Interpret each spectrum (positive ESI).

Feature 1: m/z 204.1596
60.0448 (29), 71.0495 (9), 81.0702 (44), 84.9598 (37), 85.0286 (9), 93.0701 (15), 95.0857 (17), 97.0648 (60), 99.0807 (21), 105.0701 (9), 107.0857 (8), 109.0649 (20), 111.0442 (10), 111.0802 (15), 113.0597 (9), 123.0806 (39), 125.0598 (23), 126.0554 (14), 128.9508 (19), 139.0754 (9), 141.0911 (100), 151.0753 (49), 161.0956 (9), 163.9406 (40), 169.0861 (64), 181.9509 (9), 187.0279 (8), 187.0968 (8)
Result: Tentative composition C10H22NO3+. Elutes at 71 s.
Annotated peaks: 71.0495 C4H7O+; 81.0702 C6H9+; 85.0286 C4H5O2+; 93.0701 C7H9+; 95.0857 C7H11+; 97.0648 C6H9O+; 99.0807 C6H11O+; 105.0701 C8H9+ (C2H13NO3 lost); 107.0857 C8H11+ (C2H11NO3 lost); 109.0649 C7H9O+ (C3H13NO2 lost); 111.0442 C6H7O2+ (C4H15NO lost); 111.0802 C7H11O+ (C3H11NO2 lost); 123.0806 C8H11O+ (C2H11NO2 lost); 141.0911 C8H13O2+ (C2H9NO lost)

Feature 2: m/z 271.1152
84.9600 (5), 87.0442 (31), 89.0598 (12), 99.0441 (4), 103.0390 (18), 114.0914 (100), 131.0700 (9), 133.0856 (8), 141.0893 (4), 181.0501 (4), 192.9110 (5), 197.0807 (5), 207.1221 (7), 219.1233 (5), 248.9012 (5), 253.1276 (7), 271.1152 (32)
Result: Tentative composition C11H20NaO6+. This scan alone may not settle the call. Some main peaks are unassigned, so the spectrum may be mixed. Elutes at 72 s.

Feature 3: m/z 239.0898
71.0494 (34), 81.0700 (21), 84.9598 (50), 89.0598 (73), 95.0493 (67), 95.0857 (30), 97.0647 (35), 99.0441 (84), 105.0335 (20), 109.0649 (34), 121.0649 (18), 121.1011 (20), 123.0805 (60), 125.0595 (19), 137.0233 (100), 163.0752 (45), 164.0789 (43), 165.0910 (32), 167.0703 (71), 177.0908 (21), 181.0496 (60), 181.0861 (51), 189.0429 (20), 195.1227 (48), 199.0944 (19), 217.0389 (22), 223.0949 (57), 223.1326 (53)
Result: Ion C12H15O5+, likely [M+H]+ of C12H14O5; structure open. Elutes at 72 s.
Annotated peaks: 71.0494 C4H7O+; 81.0700 C6H9+; 89.0598 C4H9O2+; 95.0493 C6H7O+; 95.0857 C7H11+; 97.0647 C6H9O+; 99.0441 C5H7O2+; 105.0335 C7H5O+; 109.0649 C7H9O+; 121.0649 C8H9O+; 121.1011 C9H13+; 123.0805 C8H11O+; 125.0595 C7H9O2+; 137.0233 C7H5O3+; 163.0752 C10H11O2+ (C2H4O3 lost); 165.0910 C10H13O2+ (C2H2O3 lost); 167.0703 C9H11O3+ (C3H4O2 lost); 177.0908 C11H13O2+ (CH2O3 lost); 181.0496 C9H9O4+ (C3H6O lost); 181.0861 C10H13O3+ (C2H2O2 lost)

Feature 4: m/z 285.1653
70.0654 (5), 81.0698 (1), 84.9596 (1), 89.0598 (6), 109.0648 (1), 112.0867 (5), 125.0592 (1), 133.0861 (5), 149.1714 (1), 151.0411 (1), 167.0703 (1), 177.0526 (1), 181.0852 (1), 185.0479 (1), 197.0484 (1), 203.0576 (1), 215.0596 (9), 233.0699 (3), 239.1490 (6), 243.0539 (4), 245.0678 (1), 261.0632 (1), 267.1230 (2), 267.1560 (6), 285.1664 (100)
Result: Precursor loses H2O to 267.1560. Small ions: 89.0598 C4H9O2+, 81.0698 C6H9+, 70.0654 C4H8N+. Elutes at 72 s.

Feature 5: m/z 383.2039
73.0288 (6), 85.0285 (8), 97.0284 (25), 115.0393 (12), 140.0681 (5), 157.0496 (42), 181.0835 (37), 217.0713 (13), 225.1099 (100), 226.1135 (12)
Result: Tentative composition C18H32NaO7+. This spectrum alone may not be enough to confirm it. Elutes at 73 s.
Annotated peaks: 73.0288 C3H5O2+; 85.0285 C4H5O2+; 97.0284 C5H5O2+; 115.0393 C5H7O3+; 157.0496 C7H9O4+; 181.0835 C8H14NaO3+; 217.0713 C9H13O6+; 225.1099 C10H18NaO4+

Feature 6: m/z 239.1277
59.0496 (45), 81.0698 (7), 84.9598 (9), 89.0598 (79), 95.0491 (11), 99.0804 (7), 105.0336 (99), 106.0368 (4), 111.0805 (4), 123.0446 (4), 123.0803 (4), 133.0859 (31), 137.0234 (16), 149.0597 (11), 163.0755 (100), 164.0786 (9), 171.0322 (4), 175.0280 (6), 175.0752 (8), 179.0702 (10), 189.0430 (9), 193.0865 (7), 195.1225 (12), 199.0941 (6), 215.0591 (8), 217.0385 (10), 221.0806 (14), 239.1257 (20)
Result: Ion C13H19O4+, likely [M+H]+ of C13H18O4; structure open. This scan alone may not settle the call. Elutes at 73 s.
Annotated peaks: 59.0496 C3H7O+; 81.0698 C6H9+; 89.0598 C4H9O2+; 95.0491 C6H7O+; 99.0804 C6H11O+; 105.0336 C7H5O+; 111.0805 C7H11O+; 123.0446 C7H7O2+; 123.0803 C8H11O+; 133.0859 C6H13O3+; 137.0234 C7H5O3+; 149.0597 C9H9O2+ (C4H10O2 lost); 163.0755 C10H11O2+ (C3H8O2 lost); 175.0752 C11H11O2+ (C2H8O2 lost); 179.0702 C10H11O3+ (C3H8O lost); 193.0865 C11H13O3+ (C2H6O lost); 239.1257 precursor

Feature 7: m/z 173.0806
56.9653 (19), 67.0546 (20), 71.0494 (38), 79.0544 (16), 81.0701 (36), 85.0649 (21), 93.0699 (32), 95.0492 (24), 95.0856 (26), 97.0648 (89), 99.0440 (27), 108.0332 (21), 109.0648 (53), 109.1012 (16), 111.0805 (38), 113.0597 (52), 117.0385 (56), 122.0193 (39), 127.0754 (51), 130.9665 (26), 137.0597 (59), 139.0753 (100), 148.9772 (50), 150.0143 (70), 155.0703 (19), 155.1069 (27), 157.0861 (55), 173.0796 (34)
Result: Ion formula C8H13O4+; adduct and structure open. Elutes at 74 s.
Annotated peaks: 67.0546 C5H7+; 71.0494 C4H7O+; 79.0544 C6H7+ (C2H6O4 lost); 81.0701 C6H9+ (C2H4O4 lost); 85.0649 C5H9O+ (C3H4O3 lost); 93.0699 C7H9+ (CH4O4 lost); 95.0492 C6H7O+ (C2H6O3 lost); 95.0856 C7H11+ (CH2O4 lost); 97.0648 C6H9O+ (C2H4O3 lost); 99.0440 C5H7O2+ (C3H6O2 lost); 109.0648 C7H9O+ (CH2O2 + H2O lost); 111.0805 C7H11O+ (CH2O3 lost); 113.0597 C6H9O2+ (C2H4O2 lost); 127.0754 C7H11O2+ (CH2O2 lost); 137.0597 C8H9O2+ (2 H2O lost); 155.0703 C8H11O3+ (H2O lost); 173.0796 precursor

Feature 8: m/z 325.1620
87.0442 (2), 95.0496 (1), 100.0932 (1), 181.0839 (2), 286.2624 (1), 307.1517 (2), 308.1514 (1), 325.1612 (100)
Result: Tentative composition C15H26NaO6+. Elutes at 74 s.
Annotated peaks: 87.0442 C4H7O2+; 95.0496 C6H7O+; 181.0839 C8H14NaO3+; 307.1517 C15H24NaO5+ (H2O lost); 325.1612 precursor

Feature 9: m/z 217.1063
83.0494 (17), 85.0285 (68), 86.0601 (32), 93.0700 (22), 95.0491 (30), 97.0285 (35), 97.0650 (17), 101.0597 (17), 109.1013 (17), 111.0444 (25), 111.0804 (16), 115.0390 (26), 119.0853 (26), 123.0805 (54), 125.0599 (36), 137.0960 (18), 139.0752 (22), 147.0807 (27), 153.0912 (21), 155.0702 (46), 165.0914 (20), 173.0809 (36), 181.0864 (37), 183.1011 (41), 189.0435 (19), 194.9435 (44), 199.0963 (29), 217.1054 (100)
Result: Precursor loses H2O to 199.0963, 2 H2O to 181.0864, CH2O2 + H2O to 153.0912. Small ions: 119.0853 C9H11+, 115.0390 C5H7O3+, 111.0444 C6H7O2+, 109.1013 C8H13+, 93.0700 C7H9+, 86.0601 C4H8NO+, 85.0285 C4H5O2+. Elutes at 75 s.

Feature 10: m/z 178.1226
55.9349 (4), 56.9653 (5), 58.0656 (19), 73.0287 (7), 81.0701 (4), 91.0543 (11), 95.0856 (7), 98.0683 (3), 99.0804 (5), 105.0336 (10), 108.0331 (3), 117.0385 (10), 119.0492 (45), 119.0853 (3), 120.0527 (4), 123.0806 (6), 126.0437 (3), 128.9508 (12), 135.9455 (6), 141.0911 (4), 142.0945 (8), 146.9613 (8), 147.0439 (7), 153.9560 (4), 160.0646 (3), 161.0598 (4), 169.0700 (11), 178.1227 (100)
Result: [M]+ of C11H16NO; a weak lead is trimethyl(phenacyl)azanium, C[N+](C)(C)CC(=O)c1ccccc1 or something close to it. Elutes at 75 s.
Annotated peaks: 58.0656 C3H8N+; 81.0701 C6H9+ (C5H7NO lost); 91.0543 C7H7+ (C4H9NO lost); 95.0856 C7H11+ (C4H5NO lost); 99.0804 C6H11O+ (C5H5N lost); 105.0336 C7H5O+ (C4H11N lost); 119.0492 C8H7O+ (C3H9N lost); 119.0853 C9H11+ (C2H5NO lost); 123.0806 C8H11O+ (C3H5N lost); 178.1227 precursor
Ranked candidates for C11H16NO [M]+: trimethyl(phenacyl)azanium, C[N+](C)(C)CC(=O)c1ccccc1 49%; other 51%

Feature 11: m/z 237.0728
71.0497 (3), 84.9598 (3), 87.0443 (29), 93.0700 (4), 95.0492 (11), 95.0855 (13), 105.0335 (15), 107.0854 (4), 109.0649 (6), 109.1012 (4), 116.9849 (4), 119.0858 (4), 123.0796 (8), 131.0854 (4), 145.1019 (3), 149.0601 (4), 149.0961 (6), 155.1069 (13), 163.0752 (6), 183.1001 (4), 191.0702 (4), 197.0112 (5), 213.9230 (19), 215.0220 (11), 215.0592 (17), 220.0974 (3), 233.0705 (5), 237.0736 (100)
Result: Ion C10H14NaO5+, likely [M+Na]+ of C10H14O5; structure open. Elutes at 75 s.
Annotated peaks: 71.0497 C4H7O+; 87.0443 C4H7O2+; 93.0700 C7H9+; 95.0492 C6H7O+; 95.0855 C7H11+; 105.0335 C7H5O+; 107.0854 C8H11+; 109.0649 C7H9O+; 109.1012 C8H13+; 119.0858 C9H11+; 123.0796 C8H11O+; 149.0601 C9H9O2+ (CH5NaO3 lost); 163.0752 C10H11O2+ (H3NaO3 lost); 237.0736 precursor

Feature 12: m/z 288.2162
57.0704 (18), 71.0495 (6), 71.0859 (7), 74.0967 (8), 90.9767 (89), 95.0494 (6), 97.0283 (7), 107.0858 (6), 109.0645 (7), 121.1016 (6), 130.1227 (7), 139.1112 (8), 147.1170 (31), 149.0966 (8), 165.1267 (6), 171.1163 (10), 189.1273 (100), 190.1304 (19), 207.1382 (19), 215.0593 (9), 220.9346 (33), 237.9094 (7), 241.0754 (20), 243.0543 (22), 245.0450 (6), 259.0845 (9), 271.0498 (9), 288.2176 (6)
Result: Tentative composition C15H30NO4+. This scan alone may not settle the call. Elutes at 76 s.

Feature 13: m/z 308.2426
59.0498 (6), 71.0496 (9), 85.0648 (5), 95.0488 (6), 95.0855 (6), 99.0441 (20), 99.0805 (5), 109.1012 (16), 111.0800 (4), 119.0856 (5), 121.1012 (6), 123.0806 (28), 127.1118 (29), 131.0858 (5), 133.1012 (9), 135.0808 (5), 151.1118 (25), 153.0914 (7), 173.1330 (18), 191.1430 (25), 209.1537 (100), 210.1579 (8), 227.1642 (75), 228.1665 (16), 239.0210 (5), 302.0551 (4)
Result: Ion C15H34NO5+, likely [M+NH4]+ of C15H30O5; structure open. Elutes at 76 s.
Annotated peaks: 59.0498 C3H7O+; 71.0496 C4H7O+; 85.0648 C5H9O+; 95.0488 C6H7O+; 95.0855 C7H11+; 99.0441 C5H7O2+; 99.0805 C6H11O+; 109.1012 C8H13+; 111.0800 C7H11O+; 119.0856 C9H11+; 121.1012 C9H13+; 123.0806 C8H11O+; 127.1118 C8H15O+; 131.0858 C10H11+; 133.1012 C10H13+; 135.0808 C9H11O+; 151.1118 C10H15O+; 153.0914 C9H13O2+; 191.1430 C13H19O+; 209.1537 C13H21O2+ (C2H13NO3 lost); 227.1642 C13H23O3+ (C2H11NO2 lost)

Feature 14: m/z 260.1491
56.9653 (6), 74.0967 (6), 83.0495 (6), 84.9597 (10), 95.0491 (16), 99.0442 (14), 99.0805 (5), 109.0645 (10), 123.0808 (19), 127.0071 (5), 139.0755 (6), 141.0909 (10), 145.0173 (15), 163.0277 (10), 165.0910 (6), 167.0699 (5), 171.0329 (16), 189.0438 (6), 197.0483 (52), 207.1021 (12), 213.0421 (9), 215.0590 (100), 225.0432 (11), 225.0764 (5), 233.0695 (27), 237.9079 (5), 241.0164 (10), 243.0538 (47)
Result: Tentative composition C12H22NO5+. This scan alone may not settle the call. Some main peaks are unassigned, so the spectrum may be mixed. Elutes at 77 s.

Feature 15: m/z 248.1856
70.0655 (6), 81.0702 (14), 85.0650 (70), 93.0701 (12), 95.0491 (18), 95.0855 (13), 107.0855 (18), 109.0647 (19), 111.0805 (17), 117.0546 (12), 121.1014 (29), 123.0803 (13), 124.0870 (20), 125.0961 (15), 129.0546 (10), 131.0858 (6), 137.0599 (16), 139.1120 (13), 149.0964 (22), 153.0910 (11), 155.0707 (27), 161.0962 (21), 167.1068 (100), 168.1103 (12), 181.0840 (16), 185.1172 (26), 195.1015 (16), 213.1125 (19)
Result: Ion C12H26NO4+, likely [M+NH4]+ of C12H22O4; structure open. Elutes at 77 s.
Annotated peaks: 81.0702 C6H9+; 85.0650 C5H9O+; 93.0701 C7H9+; 95.0491 C6H7O+; 95.0855 C7H11+; 107.0855 C8H11+; 109.0647 C7H9O+; 111.0805 C7H11O+; 117.0546 C5H9O3+; 121.1014 C9H13+; 123.0803 C8H11O+; 125.0961 C8H13O+; 129.0546 C6H9O3+; 131.0858 C10H11+; 139.1120 C9H15O+; 149.0964 C10H13O+ (C2H13NO3 lost); 153.0910 C9H13O2+ (C3H13NO2 lost); 167.1068 C10H15O2+ (C2H11NO2 lost); 185.1172 C10H17O3+ (C2H9NO lost)

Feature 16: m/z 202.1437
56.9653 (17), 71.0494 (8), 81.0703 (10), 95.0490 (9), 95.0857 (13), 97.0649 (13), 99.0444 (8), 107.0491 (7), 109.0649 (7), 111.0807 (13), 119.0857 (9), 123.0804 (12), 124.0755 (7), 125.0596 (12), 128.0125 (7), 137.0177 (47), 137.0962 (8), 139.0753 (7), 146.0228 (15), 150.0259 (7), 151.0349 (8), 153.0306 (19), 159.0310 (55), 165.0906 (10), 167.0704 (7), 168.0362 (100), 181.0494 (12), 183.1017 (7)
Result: Ion C10H20NO3+, likely [M+NH4]+ of C10H16O3; structure open. Some main peaks are unassigned, so the spectrum may be mixed. Elutes at 78 s.

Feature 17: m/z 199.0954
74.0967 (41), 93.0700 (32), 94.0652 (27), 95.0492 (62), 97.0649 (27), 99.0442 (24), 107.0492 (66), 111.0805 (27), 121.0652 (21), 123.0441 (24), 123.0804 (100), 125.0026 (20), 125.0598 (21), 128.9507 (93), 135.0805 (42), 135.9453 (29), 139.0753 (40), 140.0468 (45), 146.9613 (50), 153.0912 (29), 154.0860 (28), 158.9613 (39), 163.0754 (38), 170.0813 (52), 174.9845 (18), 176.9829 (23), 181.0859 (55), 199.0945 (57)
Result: Precursor loses H2O to 181.0859, 2 H2O to 163.0754, C2H4O2 to 139.0753, CH2O2 + H2O to 135.0805. Small ions: 121.0652 C8H9O+, 94.0652 C6H8N+, 93.0700 C7H9+. Elutes at 78 s.

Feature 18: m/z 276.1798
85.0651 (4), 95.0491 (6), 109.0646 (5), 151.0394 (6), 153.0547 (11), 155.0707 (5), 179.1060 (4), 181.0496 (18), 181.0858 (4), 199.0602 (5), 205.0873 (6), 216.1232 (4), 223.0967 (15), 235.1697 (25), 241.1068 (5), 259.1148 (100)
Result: Tentative composition C13H26NO5+. This ion alone may not settle the call. Some main peaks are unassigned, so the spectrum may be mixed. Elutes at 78 s.

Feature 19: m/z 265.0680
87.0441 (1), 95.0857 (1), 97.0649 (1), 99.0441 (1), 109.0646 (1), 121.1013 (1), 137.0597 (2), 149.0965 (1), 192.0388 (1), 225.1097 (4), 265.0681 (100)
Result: Ion C11H14NaO6+, likely [M+Na]+ of C11H14O6; structure open. Class: Organooxygen compounds. This ion alone may not settle the call. Elutes at 79 s.
Annotated peaks: 87.0441 C4H7O2+; 95.0857 C7H11+; 97.0649 C6H9O+; 99.0441 C5H7O2+; 109.0646 C7H9O+; 137.0597 C8H9O2+; 192.0388 C8H9NaO4+•; 265.0681 precursor

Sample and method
Species: Homo sapiens
Mass spectrometer: Q Exactive
Study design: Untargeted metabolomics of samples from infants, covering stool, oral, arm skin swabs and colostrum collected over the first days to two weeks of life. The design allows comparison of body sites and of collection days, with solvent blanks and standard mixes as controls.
Material: arm skin swab
Extract: ethanol-water (9:1)
Method: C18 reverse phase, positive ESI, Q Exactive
Time: day 6
Accession: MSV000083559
